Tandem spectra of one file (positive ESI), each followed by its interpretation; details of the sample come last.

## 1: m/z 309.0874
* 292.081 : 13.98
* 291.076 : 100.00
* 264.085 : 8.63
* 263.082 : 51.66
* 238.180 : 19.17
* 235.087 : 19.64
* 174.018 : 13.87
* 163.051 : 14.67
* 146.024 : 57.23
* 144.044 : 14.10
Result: Likely formula C17H12N2O4 ([M+H]+, ion C17H13N2O4+). Elutes at 683 s.
Assigned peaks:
  144.044: C9H6NO+ (loss of C8H7NO3)
  163.051: C8H7N2O2+ (loss of C9H6O2)
  235.087: C15H11N2O+ (loss of C2H2O3)
  263.082: C16H11N2O2+ (loss of CH2O2)
  291.076: C17H11N2O3+ (loss of H2O)

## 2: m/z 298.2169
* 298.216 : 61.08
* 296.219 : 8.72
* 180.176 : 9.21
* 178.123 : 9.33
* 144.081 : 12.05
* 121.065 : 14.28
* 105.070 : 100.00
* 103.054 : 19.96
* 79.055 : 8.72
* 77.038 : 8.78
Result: Best ion formula, uncertain: C20H28NO+. Elutes at 688 s.
Assigned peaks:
  77.038: C6H5+
  79.055: C6H7+
  103.054: C8H7+ (loss of C12H21NO)
  105.070: C8H9+ (loss of C12H19NO)
  121.065: C8H9O+ (loss of C12H19N)
  178.123: C11H16NO+ (loss of C9H12)
  180.176: C12H22N+ (loss of C8H6O)
  298.216: C20H28NO+ (precursor)

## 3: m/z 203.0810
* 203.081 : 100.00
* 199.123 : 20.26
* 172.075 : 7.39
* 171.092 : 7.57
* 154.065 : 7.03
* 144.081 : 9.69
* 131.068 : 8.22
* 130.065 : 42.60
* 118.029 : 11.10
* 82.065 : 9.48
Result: Likely formula C11H10N2O2 ([M+H]+, ion C11H11N2O2+). Elutes at 690 s.
Assigned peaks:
  82.065: C5H8N+ (loss of C6H3NO2)
  118.029: C7H4NO+ (loss of C4H7NO)
  130.065: C9H8N+ (loss of C2H3NO2)
  203.081: C11H11N2O2+ (precursor)
Structure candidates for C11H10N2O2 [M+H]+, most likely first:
  0.16 O=c1c2cccc(O)c2nc2n1CCC2
  0.84 other

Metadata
Organism: Xenorhabdus eapokensis
Acquired on: impact
Study design: Crude butanol extract of Xenorhabdus eapokensis grown with Amberlite XAD-16 resin, screened by LC-MS/MS for tilivalline and analogs. The single run is analysed in a GNPS molecular network.
Extract: n-butanol extract of XAD-16 resin
Material: bacterial culture extract
Method: UPLC-ESI-qTOF Impact II, positive mode
Project: Xenorhabdus eapokensis
Keywords: Xenorhabdus, extract screen
